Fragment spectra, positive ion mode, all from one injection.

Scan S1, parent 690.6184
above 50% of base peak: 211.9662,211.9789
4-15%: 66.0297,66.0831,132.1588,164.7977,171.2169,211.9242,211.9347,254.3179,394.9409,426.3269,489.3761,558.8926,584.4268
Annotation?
Likely inorganic or metal-containing ion. tR 162 s.

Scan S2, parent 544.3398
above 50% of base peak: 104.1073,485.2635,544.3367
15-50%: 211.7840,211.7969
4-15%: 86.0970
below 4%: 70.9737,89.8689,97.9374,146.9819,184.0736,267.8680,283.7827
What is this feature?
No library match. No formula scored well. Small ions: 104.1073 C5H14NO+, 86.0970 C5H12N+. Commonly read as 104.1073 (choline), though other structures fit. tR 241 s.

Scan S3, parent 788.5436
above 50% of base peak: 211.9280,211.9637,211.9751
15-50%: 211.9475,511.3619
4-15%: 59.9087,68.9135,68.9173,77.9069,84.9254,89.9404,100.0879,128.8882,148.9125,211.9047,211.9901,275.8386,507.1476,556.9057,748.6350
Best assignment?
Tentative composition C42H79NO10P+. A better scan would help confirm this. Some main peaks are unassigned, so the spectrum may be mixed. tR 224 s.

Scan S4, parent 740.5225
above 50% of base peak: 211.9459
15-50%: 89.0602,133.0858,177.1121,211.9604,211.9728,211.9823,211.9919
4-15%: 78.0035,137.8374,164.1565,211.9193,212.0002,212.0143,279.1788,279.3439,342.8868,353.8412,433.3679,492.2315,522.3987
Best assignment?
Tentative composition C41H75NO8P+. tR 86 s.

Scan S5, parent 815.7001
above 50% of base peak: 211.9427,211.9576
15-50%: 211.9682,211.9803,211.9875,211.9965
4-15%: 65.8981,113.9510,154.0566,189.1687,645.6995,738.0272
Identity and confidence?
Tentative composition C47H96N2O6P+. Some main peaks are unassigned, so the spectrum may be mixed. tR 78 s.

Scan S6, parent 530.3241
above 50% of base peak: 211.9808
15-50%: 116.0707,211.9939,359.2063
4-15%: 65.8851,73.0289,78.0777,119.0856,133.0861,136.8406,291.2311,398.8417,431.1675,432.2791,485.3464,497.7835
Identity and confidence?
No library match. No formula scored well. Small ions: 119.0856 C9H11+, 116.0707 C5H10NO2+, 73.0289 C3H5O2+. tR 103 s.

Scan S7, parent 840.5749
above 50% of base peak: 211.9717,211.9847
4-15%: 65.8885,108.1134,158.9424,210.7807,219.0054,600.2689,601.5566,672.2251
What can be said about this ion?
Tentative composition C46H83NO10P+. tR 117 s.

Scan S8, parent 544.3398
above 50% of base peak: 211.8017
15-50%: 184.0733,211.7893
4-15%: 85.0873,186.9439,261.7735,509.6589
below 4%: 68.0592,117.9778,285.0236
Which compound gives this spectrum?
Tentative composition C28H51NO7P+. Some main peaks are unassigned, so the spectrum may be mixed. tR 139 s.

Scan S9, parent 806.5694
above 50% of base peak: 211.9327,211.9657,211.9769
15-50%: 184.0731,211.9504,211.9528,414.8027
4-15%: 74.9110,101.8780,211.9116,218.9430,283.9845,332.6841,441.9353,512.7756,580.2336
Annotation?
Composition C46H81NO8P+; not identified further. A better scan would help confirm this. Some main peaks are unassigned, so the spectrum may be mixed. tR 235 s.

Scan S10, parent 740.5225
above 50% of base peak: 211.9738
15-50%: 211.9611
4-15%: 62.9370,66.0753,68.8990,88.1061,89.8610,132.1174,184.0731 [C5H15NO4P+],233.1130,408.0778,682.4479
Best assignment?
Tentative composition C41H75NO8P+. tR 206 s.

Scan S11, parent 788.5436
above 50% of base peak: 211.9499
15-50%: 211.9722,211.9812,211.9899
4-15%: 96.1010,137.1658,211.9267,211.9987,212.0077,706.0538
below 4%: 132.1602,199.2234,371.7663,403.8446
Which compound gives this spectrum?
Tentative composition C42H79NO10P+. Some main peaks are unassigned, so the spectrum may be mixed. tR 80 s.

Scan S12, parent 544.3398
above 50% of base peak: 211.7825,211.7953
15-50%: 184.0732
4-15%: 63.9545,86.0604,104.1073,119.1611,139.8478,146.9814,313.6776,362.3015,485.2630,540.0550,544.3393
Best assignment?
Tentative composition C28H51NO7P+. A better scan would help confirm this. Some main peaks are unassigned, so the spectrum may be mixed. tR 205 s.

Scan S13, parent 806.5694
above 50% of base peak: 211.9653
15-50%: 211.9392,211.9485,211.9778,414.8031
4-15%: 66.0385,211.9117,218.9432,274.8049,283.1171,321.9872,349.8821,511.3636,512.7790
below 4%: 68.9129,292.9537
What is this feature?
Tentative composition C46H81NO8P+. A better scan would help confirm this. Some main peaks are unassigned, so the spectrum may be mixed. tR 211 s.

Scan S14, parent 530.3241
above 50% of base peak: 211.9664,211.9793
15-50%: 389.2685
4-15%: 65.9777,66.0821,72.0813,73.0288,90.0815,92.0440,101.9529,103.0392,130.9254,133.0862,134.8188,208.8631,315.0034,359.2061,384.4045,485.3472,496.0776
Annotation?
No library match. No formula scored well. Small ions: 133.0862 C6H13O3+, 103.0392 C4H7O3+, 73.0288 C3H5O2+, 72.0813 C4H10N+. tR 175 s.

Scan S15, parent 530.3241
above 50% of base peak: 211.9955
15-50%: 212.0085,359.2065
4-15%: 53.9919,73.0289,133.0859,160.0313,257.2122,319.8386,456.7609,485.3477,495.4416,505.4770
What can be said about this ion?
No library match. Candidate ion formulas, none certain: C27H49NO7P+ (68% of fragment height). If right, neutral C27H48NO7P, [M+H]+. Under C27H49NO7P+: assigned ions: 257.2122 C15H29O3+, 211.9955 C4H7NO7P+, 73.0289 C3H5O2+. tR 55 s.

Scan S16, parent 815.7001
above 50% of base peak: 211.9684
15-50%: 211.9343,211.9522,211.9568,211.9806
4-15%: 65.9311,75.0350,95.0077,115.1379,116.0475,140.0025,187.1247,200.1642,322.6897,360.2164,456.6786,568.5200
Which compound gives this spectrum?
Tentative composition C47H96N2O6P+. Some main peaks are unassigned, so the spectrum may be mixed. tR 222 s.

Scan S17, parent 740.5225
above 50% of base peak: 211.9751
15-50%: 184.0732 [C5H15NO4P+],211.9582,211.9654
4-15%: 128.9977,208.8098,395.6681,574.5986
below 4%: 211.9217,457.1449,562.9636
Identity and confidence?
Ion C41H75NO8P+, likely [M+H]+ of C41H74NO8P; structure open. Likely class: Glycerophospholipids. A better scan would help confirm this. tR 158 s.

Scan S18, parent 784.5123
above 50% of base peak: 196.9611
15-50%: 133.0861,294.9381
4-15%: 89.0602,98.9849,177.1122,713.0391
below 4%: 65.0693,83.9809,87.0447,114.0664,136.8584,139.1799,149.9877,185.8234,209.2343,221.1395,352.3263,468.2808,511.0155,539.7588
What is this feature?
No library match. No formula scored well. Small ions: 133.0861 C6H13O3+, 89.0602 C4H9O2+. Commonly read as 133.0861 (polyethylene glycol unit), though other structures fit. tR 78 s.

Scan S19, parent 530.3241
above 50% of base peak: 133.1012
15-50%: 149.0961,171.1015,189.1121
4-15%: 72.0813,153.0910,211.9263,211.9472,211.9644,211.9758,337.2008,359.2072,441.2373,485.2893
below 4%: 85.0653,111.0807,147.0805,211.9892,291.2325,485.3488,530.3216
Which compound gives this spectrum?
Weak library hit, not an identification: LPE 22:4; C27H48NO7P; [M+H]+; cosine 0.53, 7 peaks. Candidate ion formulas, none certain: C27H49NO7P+ (71% of fragment height). If right, neutral C27H48NO7P, [M+H]+. Under C27H49NO7P+: main product ions: 189.1121 C9H17O4+, 171.1015 C9H15O3+, 153.0910 C9H13O2+, 149.0961 C10H13O+, 133.1012 C10H13+, 72.0813 C4H10N+. tR 247 s.

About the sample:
Organism or sample type: Saccharomyces cerevisiae
MS platform: Q Exactive
Study design: Targeted lipidomics validation of LipidCreator transition lists in a yeast lipid matrix. Target lipids were spiked into Saccharomyces cerevisiae extract alongside decoy lipids to assess true and false identifications. No experimental group comparison is designed.
Material: yeast lipid extract spiked with target lipid standards
Method: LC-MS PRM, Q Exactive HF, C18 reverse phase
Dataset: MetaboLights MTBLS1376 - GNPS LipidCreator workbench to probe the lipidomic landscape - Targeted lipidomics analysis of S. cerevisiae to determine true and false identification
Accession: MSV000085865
